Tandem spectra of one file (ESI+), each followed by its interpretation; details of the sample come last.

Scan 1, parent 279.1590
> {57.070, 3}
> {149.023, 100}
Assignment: Ion C16H23O4+, likely [M+H]+ of C16H22O4; structure open. Likely class: Benzene and substituted derivatives. Confidence 0.73. Retention 5.5 min. Collision energy 30.
Chance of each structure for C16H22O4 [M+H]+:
- Dibutyl phthalate, CCCCOC(=O)c1ccccc1C(=O)OCCCC 0.26
- Diisobutyl phthalate, CC(C)COC(=O)c1ccccc1C(=O)OCC(C)C 0.12
- Octyl hydrogen phthalate, CCCCCCCCOC(=O)c1ccccc1C(=O)O 0.07
- none of these 0.55

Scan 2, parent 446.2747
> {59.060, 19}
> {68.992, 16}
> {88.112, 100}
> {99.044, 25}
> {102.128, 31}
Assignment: Low-mass fragments fit 102.128 C6H16N+, 99.044 C5H7O2+, 88.112 C5H14N+, 59.060 C2H7N2+. The spectrum may be mixed. Retention 5.5 min. Collision energy 30.

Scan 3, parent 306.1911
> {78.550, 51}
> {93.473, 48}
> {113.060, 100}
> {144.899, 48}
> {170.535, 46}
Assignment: Tentative composition C14H28NO6+. This scan alone may not settle the call. Much of the strong signal is not assigned to this ion. Retention 5.5 min. Collision energy 30.

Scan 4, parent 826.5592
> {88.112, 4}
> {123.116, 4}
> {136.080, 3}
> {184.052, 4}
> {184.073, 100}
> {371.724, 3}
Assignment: Tentative composition C45H81NO10P+. Confidence 0.69. Retention 5.5 min. Collision energy 30.

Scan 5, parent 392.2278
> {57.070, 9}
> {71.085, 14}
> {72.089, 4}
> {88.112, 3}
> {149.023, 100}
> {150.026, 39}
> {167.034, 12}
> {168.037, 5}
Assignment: Tentative composition C18H34NO8+. This ion alone may not settle the call. Confidence 0.60. The spectrum may be mixed. Retention 5.5 min. Collision energy 30.

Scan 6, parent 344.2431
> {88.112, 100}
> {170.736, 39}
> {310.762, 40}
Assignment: Tentative composition C18H34NO5+. This scan alone may not settle the call. Confidence 0.85. The spectrum may be mixed. Retention 5.5 min. Collision energy 30.

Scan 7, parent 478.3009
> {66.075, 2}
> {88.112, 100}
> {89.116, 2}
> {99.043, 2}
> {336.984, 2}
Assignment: Formula candidates: C23H44NO9+ (score 0.65, explains 62%). Low-mass fragments fit 88.112 C5H14N+. The spectrum may be mixed. Retention 5.5 min. Collision energy 30.

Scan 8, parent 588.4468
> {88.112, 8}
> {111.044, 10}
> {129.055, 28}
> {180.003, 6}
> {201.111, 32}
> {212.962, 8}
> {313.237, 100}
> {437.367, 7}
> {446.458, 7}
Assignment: Low-mass fragments fit 129.055 C6H9O3+, 111.044 C6H7O2+, 88.112 C5H14N+. Retention 5.5 min. Collision energy 30.

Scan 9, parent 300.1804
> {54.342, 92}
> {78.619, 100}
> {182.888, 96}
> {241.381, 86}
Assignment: Ion formula C15H26NO5+; adduct and structure open. This scan alone may not settle the call. Much of the strong signal is not assigned to this ion. The spectrum may be mixed. Retention 5.5 min. Collision energy 30.

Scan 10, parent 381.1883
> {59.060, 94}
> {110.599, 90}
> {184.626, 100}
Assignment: Tentative composition C18H30NaO7+. This ion alone may not settle the call. Much of the strong signal is not assigned to this ion. The spectrum may be mixed. Retention 5.5 min. Collision energy 30.

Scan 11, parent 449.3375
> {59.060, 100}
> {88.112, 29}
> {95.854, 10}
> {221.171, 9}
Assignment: Tentative composition C26H45N2O4+. This scan alone may not settle the call. Confidence 0.86. The spectrum may be mixed. Retention 5.5 min. Collision energy 30.

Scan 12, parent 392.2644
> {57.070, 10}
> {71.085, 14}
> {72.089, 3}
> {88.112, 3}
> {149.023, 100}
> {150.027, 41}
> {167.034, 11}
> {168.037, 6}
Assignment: Tentative composition C19H38NO7+. This ion alone may not settle the call. Confidence 0.61. The spectrum may be mixed. Retention 5.5 min. Collision energy 30.

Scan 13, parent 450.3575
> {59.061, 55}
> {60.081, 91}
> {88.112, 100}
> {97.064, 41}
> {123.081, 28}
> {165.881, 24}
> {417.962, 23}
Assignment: Low-mass fragments fit 123.081 C8H11O+, 97.064 C6H9O+, 88.112 C5H14N+, 60.081 C3H10N+, 59.061 C2H7N2+. The spectrum may be mixed. Retention 5.5 min. Collision energy 30.

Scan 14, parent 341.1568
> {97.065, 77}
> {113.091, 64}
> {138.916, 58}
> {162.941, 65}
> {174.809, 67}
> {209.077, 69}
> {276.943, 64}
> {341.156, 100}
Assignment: Tentative composition C15H26NaO7+. This ion alone may not settle the call. Much of the strong signal is not assigned to this ion. Retention 5.5 min. Collision energy 30.

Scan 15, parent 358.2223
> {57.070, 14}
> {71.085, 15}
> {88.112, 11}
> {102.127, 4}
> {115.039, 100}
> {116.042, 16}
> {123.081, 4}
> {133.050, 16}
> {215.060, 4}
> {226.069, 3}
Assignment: Tentative composition C18H32NO6+. This ion alone may not settle the call. Confidence 0.80. The spectrum may be mixed. Retention 5.5 min. Collision energy 30.

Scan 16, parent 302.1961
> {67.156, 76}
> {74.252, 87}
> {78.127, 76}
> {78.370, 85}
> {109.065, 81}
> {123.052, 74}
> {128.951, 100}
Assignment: Ion formula C15H28NO5+; adduct and structure open. This scan alone may not settle the call. Much of the strong signal is not assigned to this ion. Retention 5.5 min. Collision energy 30.

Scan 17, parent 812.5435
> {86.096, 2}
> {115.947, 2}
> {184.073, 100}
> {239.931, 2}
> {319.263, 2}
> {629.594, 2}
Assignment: Ion C44H79NO10P+, likely [M+H]+ of C44H78NO10P; structure open. Confidence 0.75. Retention 5.5 min. Collision energy 30.

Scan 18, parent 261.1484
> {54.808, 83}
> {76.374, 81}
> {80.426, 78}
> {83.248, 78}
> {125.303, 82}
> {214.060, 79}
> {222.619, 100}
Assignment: Ion formula C16H21O3+; adduct and structure open. This ion alone may not settle the call. Much of the strong signal is not assigned to this ion. Retention 5.5 min. Collision energy 30.

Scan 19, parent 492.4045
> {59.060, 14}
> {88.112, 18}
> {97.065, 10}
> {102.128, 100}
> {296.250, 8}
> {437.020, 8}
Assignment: Fragment formulas: 102.128 C6H16N+, 97.065 C6H9O+, 88.112 C5H14N+. Tentative composition C30H54NO4+. Confidence 0.65. Retention 5.5 min. Collision energy 30.

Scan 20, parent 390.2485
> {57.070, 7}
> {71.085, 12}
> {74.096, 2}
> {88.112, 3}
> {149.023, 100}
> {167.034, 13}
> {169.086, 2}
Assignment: Low-mass fragments fit 71.085 C5H11+, 57.070 C4H9+. Retention 5.5 min. Collision energy 30.

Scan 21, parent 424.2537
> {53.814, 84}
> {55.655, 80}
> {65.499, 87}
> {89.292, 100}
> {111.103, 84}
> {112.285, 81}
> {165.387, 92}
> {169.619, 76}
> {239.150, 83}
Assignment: Tentative composition C19H38NO9+. This ion alone may not settle the call. Much of the strong signal is not assigned to this ion. Retention 5.5 min. Collision energy 30.

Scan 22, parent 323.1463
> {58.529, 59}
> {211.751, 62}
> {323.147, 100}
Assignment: Tentative composition C15H24NaO6+. This ion alone may not settle the call. Much of the strong signal is not assigned to this ion. The spectrum may be mixed. Retention 5.5 min. Collision energy 30.

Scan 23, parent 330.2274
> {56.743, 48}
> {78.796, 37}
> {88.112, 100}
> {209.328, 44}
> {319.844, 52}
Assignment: Tentative composition C17H32NO5+. This scan alone may not settle the call. Much of the strong signal is not assigned to this ion. The spectrum may be mixed. Retention 5.5 min. Collision energy 30.

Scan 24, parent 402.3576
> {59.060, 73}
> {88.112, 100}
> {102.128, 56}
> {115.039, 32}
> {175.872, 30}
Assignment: Tentative composition C23H48NO4+. Likely class: Fatty Acyls. Confidence 0.60. Retention 5.5 min. Collision energy 30.

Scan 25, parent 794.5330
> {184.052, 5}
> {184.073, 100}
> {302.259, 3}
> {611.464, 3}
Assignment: A weak lead: PC 36:6;O, C44H76NO9P, [M+H]+. Confidence 0.65. Retention 5.5 min. Collision energy 30.

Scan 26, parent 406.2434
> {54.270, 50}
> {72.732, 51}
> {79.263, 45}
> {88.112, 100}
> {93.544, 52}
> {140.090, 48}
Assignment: Tentative composition C19H36NO8+. This scan alone may not settle the call. Much of the strong signal is not assigned to this ion. Retention 5.5 min. Collision energy 30.

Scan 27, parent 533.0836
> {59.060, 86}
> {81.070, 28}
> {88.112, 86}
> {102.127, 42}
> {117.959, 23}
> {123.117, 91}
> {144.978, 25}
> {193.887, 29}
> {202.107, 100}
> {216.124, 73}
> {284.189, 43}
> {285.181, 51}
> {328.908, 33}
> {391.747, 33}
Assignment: Low-mass fragments fit 123.117 C9H15+, 102.127 C6H16N+, 88.112 C5H14N+, 81.070 C6H9+, 59.060 C2H7N2+. The spectrum may be mixed. Retention 5.5 min. Collision energy 30.

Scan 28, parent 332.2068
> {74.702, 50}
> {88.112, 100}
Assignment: Ion formula C16H30NO6+; adduct and structure open. This scan alone may not settle the call. Confidence 0.90. Retention 5.5 min. Collision energy 30.

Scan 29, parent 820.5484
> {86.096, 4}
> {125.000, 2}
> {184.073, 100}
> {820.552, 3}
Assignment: Peaks explained: 184.073 C5H15NO4P+, 86.096 C5H12N+. Probably PC 38:7;O, C46H78NO9P, as [M+H]+. Confidence 0.89. Retention 5.5 min. Collision energy 30.

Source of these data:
Organism or sample type: Caenorhabditis elegans
Instrument: Thermo Orbitrap ID-X Tribrid
Sample: time: day 1 adult; genotype: osm-8(dr170) mutant; material: whole worms (day 1 adults); method: positive mode lipidomics, C18; medium: NGM plates with OP50, 51 mM NaCl; sample source: C.Elegans tissue
Study: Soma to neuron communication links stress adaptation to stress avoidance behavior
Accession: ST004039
